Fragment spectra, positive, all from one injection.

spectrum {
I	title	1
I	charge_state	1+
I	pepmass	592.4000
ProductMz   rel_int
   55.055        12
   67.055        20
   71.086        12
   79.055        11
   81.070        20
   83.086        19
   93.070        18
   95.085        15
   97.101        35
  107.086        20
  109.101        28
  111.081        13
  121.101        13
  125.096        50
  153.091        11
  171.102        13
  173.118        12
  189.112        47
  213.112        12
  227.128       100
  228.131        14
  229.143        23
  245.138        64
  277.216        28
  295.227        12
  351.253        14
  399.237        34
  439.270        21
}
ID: By mass alone: 173.118 C9H17O3+, 171.102 C9H15O3+, 121.101 C9H13+, 109.101 C8H13+, 107.086 C8H11+, 97.101 C7H13+, 95.085 C7H11+, 93.070 C7H9+, 83.086 C6H11+, 81.070 C6H9+, 79.055 C6H7+, 71.086 C5H11+, 67.055 C5H7+, 55.055 C4H7+. Ranked ion formulas (unconfirmed): C37H54NO5+, score 0.44. Observed at 4.5 min.

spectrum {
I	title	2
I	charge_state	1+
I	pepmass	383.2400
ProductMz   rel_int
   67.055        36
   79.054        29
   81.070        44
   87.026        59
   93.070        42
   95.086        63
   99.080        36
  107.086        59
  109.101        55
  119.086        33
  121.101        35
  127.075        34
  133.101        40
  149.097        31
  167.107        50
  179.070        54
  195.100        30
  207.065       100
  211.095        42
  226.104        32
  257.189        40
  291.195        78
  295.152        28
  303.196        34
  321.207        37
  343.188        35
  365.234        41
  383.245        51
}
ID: By mass alone: 149.097 C10H13O+, 133.101 C10H13+, 121.101 C9H13+, 119.086 C9H11+, 109.101 C8H13+, 107.086 C8H11+, 95.086 C7H11+, 93.070 C7H9+, 81.070 C6H9+, 79.054 C6H7+, 67.055 C5H7+. Ranked ion formulas (unconfirmed): C21H35O6+, score 0.25. Observed at 4.5 min.

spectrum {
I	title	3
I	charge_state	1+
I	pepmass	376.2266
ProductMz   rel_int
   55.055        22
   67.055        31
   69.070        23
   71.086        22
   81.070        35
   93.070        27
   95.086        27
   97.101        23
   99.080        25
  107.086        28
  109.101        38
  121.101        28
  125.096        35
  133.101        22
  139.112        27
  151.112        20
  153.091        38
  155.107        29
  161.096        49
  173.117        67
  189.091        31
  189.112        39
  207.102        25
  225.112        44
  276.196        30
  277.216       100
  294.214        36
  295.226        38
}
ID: By mass alone: 133.101 C10H13+, 121.101 C9H13+, 109.101 C8H13+, 107.086 C8H11+, 97.101 C7H13+, 95.086 C7H11+, 93.070 C7H9+, 81.070 C6H9+, 71.086 C5H11+, 69.070 C5H9+, 67.055 C5H7+, 55.055 C4H7+. Ranked ion formulas (unconfirmed): C17H34N3O4S+, score 0.17. Observed at 4.5 min.

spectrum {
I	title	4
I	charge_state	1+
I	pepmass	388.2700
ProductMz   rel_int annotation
   67.055        44   C5H7+
   69.070        21   C5H9+
   71.086        22  C5H11+
   79.055        24   C6H7+
   81.070        64   C6H9+
   83.086        24  C6H11+
   91.054        19   C7H7+
   93.070        43   C7H9+
   95.086        74  C7H11+
   97.101        20  C7H13+
   99.081        30 C6H11O+
  105.070        27   C8H9+
  107.086        37  C8H11+
  109.101        47  C8H13+
  113.096        22 C7H13O+
  119.086        30  C9H11+
  121.101        33  C9H13+
  125.096        19 C8H13O+
  131.085        21 C10H11+
  133.101        31 C10H13+
  135.117        31 C10H15+
  147.117        23 C11H15+
  154.123        29 C9H16NO+
  203.107       100 C13H15O2+
  277.215        23 C18H29O2+
  279.232        30 C18H31O2+
  317.211        21 C20H29O3+ (H9NO3 lost)
  370.260        20 C20H36NO5+ (H2O lost)
}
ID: Best ion formula, uncertain: C20H38NO6+. Confidence 0.68. Observed at 4.5 min.
Possible structures for C20H34O6 [M+NH4]+ (probability): TXB2, CCCCCC(O)C=CC1OC(O)CC(O)C1CC=CCCCC(=O)O, p=0.26; not listed, p=0.74

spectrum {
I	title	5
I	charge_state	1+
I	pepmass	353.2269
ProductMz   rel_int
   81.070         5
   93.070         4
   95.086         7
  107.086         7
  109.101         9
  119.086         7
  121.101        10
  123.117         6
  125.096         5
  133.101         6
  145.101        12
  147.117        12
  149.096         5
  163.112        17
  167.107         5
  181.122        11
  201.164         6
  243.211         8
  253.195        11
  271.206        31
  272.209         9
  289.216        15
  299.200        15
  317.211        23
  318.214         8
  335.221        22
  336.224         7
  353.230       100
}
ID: By mass alone: 147.117 C11H15+, 145.101 C11H13+, 133.101 C10H13+, 123.117 C9H15+, 121.101 C9H13+, 119.086 C9H11+, 109.101 C8H13+, 107.086 C8H11+, 95.086 C7H11+, 93.070 C7H9+, 81.070 C6H9+. Observed at 4.5 min.

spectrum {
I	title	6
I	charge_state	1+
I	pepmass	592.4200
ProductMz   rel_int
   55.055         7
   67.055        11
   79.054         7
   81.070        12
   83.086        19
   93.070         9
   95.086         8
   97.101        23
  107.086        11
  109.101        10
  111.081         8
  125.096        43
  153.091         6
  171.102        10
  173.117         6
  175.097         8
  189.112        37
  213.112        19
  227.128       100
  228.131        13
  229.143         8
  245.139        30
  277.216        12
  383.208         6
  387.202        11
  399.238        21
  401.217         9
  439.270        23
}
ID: Ranked ion formulas (unconfirmed): C34H58NO7+, score 0.60. If C34H58NO7+: fragments: 439.270 C24H39O7+, 399.238 C21H35O7+, 383.208 C20H31O7+, 277.216 C18H29O2+, 245.139 C12H21O5+, 229.143 C12H21O4+, 227.128 C12H19O4+, 213.112 C11H17O4+, 189.112 C9H17O4+, 175.097 C8H15O4+, 173.117 C9H17O3+, 171.102 C9H15O3+, 153.091 C9H13O2+, 125.096 C8H13O+, 111.081 C7H11O+, 109.101 C8H13+, 107.086 C8H11+, 97.101 C7H13+, 95.086 C7H11+, 93.070 C7H9+, 83.086 C6H11+, 81.070 C6H9+, 79.054 C6H7+, 67.055 C5H7+, 55.055 C4H7+. Observed at 4.5 min.

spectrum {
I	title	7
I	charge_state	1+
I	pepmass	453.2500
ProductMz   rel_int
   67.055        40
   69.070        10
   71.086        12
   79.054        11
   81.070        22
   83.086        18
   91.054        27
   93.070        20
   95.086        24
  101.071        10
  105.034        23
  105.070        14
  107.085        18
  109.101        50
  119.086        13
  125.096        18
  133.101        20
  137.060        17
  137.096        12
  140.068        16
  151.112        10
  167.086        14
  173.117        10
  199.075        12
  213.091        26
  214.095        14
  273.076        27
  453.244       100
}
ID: By mass alone: 133.101 C10H13+, 119.086 C9H11+, 109.101 C8H13+, 107.085 C8H11+, 105.070 C8H9+, 101.071 C4H9N2O+, 95.086 C7H11+, 93.070 C7H9+, 91.054 C7H7+, 83.086 C6H11+, 81.070 C6H9+, 79.054 C6H7+, 71.086 C5H11+, 69.070 C5H9+, 67.055 C5H7+. Possible markers: 91.054 (benzyl or tropylium). Ranked ion formulas (unconfirmed): C25H33N4O4+, score 0.18. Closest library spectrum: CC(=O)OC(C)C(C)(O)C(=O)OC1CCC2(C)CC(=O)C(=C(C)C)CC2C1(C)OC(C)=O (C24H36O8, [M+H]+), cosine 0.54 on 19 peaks; too weak to name it. Observed at 4.5 min.

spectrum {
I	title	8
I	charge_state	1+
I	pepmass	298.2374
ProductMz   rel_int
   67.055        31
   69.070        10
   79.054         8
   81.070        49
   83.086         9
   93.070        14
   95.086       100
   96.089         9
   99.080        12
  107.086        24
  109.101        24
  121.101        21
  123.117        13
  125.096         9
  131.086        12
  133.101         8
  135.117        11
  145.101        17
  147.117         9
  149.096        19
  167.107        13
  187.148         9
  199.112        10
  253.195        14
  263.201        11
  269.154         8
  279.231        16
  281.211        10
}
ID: Losses from the precursor: H2O + NH3 to 263.201. Ranked ion formulas (unconfirmed): C17H32NO3+, score 0.84. If C17H32NO3+: assigned ions: 281.211 C17H29O3+, 263.201 C17H27O2+, 187.148 C14H19+, 167.107 C10H15O2+, 149.096 C10H13O+, 147.117 C11H15+, 145.101 C11H13+, 135.117 C10H15+, 133.101 C10H13+, 131.086 C10H11+, 125.096 C8H13O+, 123.117 C9H15+, 121.101 C9H13+, 109.101 C8H13+, 107.086 C8H11+, 99.080 C6H11O+, 95.086 C7H11+, 93.070 C7H9+, 83.086 C6H11+, 81.070 C6H9+, 79.054 C6H7+, 69.070 C5H9+, 67.055 C5H7+. Observed at 4.5 min.

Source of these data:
MS platform: Q Exactive
Material: bedding
Run type: medium control
Dataset: ONR RatStudy
Tags: Sleep Deprivation
Repository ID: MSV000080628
